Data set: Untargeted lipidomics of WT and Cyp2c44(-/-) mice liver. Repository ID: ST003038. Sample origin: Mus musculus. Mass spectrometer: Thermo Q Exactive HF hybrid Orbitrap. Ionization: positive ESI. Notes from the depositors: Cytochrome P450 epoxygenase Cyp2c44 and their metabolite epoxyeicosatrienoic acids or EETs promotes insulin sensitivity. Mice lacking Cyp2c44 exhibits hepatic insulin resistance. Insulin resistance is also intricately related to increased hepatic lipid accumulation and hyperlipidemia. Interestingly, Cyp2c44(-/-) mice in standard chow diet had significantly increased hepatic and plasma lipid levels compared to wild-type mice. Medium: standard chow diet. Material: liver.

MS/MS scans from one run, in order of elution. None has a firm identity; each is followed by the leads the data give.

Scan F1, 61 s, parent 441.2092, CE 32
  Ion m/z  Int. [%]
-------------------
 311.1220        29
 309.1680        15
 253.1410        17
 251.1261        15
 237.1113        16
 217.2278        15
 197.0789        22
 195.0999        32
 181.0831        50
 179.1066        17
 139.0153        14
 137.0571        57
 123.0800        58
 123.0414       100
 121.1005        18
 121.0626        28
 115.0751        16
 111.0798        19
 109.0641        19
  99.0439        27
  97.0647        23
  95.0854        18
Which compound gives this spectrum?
Likely formula C20H34O9 ([M+Na]+, ion C20H34NaO9+). This scan alone may not settle the call. (p = 0.74) The spectrum may be mixed.
Peaks:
- 95.0854 C7H11+
- 97.0647 C6H9O+
- 99.0439 C5H7O2+
- 109.0641 C7H9O+
- 111.0798 C7H11O+
- 115.0751 C6H11O2+
- 121.0626 C6H10NaO+
- 123.0414 C5H8NaO2+
- 137.0571 C6H10NaO2+
- 179.1066 C11H15O2+
- 181.0831 C8H14NaO3+
- 197.0789 C8H14NaO4+
- 237.1113 C13H17O4+
- 253.1410 C12H22NaO4+

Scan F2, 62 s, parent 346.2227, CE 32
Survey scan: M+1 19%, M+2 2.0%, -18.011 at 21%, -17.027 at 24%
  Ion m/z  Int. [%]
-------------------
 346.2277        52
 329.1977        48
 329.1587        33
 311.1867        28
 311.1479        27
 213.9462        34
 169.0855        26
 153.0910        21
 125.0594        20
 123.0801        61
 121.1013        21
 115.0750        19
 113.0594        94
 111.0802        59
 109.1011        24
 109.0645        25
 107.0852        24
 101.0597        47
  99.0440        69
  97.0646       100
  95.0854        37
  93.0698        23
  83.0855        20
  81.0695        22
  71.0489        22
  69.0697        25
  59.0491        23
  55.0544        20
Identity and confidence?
Tentative formulas, best first: C17H32NO6+, score 0.89. Assuming C17H32NO6+: fragments: 311.1867 C17H27O5+, 169.0855 C9H13O3+, 153.0910 C9H13O2+, 125.0594 C7H9O2+, 115.0750 C6H11O2+, 113.0594 C6H9O2+, 111.0802 C7H11O+, 109.1011 C8H13+, 109.0645 C7H9O+, 107.0852 C8H11+, 101.0597 C5H9O2+, 99.0440 C5H7O2+, 97.0646 C6H9O+, 95.0854 C7H11+, 93.0698 C7H9+, 83.0855 C6H11+, 81.0695 C6H9+, 71.0489 C4H7O+, 69.0697 C5H9+, 59.0491 C3H7O+, 55.0544 C4H7+. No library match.

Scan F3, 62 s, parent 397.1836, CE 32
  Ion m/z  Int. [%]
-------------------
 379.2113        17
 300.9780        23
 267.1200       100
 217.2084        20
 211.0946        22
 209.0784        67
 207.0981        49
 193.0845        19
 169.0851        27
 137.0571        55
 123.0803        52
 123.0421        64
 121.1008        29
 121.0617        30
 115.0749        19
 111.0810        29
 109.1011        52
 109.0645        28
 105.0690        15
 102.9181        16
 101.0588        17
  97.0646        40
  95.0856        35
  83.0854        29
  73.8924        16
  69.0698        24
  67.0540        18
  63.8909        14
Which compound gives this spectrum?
Tentative composition C18H30NaO8+. (p = 0.67) The spectrum may be mixed.
Peaks:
- 67.0540 C5H7+
- 69.0698 C5H9+
- 83.0854 C6H11+
- 95.0856 C7H11+
- 97.0646 C6H9O+
- 101.0588 C5H9O2+
- 105.0690 C8H9+
- 109.0645 C7H9O+
- 109.1011 C8H13+
- 111.0810 C7H11O+
- 115.0749 C6H11O2+
- 121.0617 C6H10NaO+
- 123.0421 C5H8NaO2+
- 137.0571 C6H10NaO2+
- 169.0851 C9H13O3+
- 193.0845 C11H13O3+
- 207.0981 C10H16NaO3+
- 209.0784 C9H14NaO4+
- 211.0946 C9H16NaO4+
- 267.1200 C12H20NaO5+
